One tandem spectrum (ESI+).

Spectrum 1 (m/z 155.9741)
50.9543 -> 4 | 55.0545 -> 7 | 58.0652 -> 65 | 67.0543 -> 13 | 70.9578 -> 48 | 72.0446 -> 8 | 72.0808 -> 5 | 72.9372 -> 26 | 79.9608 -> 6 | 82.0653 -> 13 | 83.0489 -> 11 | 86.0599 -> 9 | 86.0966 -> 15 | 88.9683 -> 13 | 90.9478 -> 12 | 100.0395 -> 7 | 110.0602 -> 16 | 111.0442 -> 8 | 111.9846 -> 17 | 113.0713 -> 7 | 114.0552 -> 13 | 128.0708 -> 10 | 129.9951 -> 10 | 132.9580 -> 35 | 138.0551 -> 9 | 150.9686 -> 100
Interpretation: Likely iron adduct ion: FeC4H6NO2+. It comes off at 3.6 min.

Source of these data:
MS platform: Q Exactive
Sample metadata: run type: blank
Project: BAAT knockout mouse metabolome
Accession: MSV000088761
